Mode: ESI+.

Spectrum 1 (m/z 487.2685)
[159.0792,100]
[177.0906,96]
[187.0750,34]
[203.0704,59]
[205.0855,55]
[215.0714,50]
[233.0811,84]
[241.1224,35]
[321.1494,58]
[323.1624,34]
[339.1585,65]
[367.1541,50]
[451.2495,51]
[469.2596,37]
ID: Best ion formula, uncertain: C28H39O7+. Eluted at 234 s.

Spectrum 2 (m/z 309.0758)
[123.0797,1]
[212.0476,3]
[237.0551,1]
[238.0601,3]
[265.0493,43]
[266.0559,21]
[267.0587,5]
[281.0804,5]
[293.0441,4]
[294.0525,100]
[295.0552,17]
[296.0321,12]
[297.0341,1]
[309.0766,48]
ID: The ion is C18H13O5+. Eluted at 254 s.

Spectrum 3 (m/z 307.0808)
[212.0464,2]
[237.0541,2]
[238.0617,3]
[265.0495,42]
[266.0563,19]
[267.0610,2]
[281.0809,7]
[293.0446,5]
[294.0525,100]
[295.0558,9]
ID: The ion is C15H15O7+. This scan alone may not settle the call. Much of the strong signal is not assigned to this ion. Eluted at 250 s.

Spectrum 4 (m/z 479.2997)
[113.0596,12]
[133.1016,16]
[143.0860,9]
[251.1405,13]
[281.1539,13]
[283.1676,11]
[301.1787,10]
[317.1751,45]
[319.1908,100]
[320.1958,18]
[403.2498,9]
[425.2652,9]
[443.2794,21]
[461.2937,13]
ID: The ion is C27H43O7+. Eluted at 234 s.

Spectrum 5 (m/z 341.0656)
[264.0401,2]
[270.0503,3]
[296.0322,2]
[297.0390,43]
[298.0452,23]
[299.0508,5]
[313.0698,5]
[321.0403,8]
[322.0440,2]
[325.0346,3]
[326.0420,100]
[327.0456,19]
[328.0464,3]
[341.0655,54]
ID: The ion is C18H13O7+. Eluted at 238 s.

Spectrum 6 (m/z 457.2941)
[97.0645,14] (C6H9O+)
[107.0851,12] (C8H11+)
[142.0772,15] (C11H10+•)
[157.1012,100] (C12H13+)
[175.1109,73] (C12H15O+)
[185.0953,15] (C13H13O+)
[233.0427,24] (C12H9O5+)
[247.0601,14] (C13H11O5+)
[289.0680,25]
[291.1744,22]
[293.1903,30]
[307.0804,42]
[403.2628,12] (C28H35O2+ (3 H2O lost))
[421.2749,19]
ID: Best ion formula, uncertain: C28H41O5+. Eluted at 238 s.
Ranked candidates for C28H40O5 [M+H]+: 0.14 CC1=C(C)C(=O)OC(C(C)C2CCC3C4CC5OC56C(O)CCC(=O)C6(C)C4CCC23C)C1 | 0.86 other

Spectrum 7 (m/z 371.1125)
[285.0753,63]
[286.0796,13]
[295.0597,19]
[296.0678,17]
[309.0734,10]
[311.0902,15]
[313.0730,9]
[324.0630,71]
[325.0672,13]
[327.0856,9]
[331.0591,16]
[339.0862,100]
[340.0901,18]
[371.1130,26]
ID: Best ion formula, uncertain: C20H19O7+. Eluted at 249 s.

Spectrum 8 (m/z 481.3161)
[157.0990,8]
[159.1157,14] (C12H15+)
[171.1154,8] (C13H15+)
[185.1298,10]
[237.1121,9] (C13H17O4+)
[267.1743,10]
[285.1846,60]
[286.1886,13]
[303.1950,100] (C19H27O3+)
[304.1979,19]
[321.2089,12]
[427.2827,9] (C27H39O4+ (3 H2O lost))
[445.2961,11]
[463.3047,11] (C27H43O6+ (H2O lost))
ID: Ion C27H45O7+, likely [M+H]+ of C27H44O7; structure open. Likely class: Steroids and steroid derivatives. This scan alone may not settle the call. Eluted at 238 s.

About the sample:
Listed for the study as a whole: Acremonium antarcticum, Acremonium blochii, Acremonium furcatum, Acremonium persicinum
Instrument: impact HD
Preparation in this study: Fungi grown on Cheerios-based medium, extracted, analysed by LC-MS/MS on a Bruker impact HD QTOF.
Medium: Cheerios-based medium
Method: LC-MS/MS, Bruker impact HD
Data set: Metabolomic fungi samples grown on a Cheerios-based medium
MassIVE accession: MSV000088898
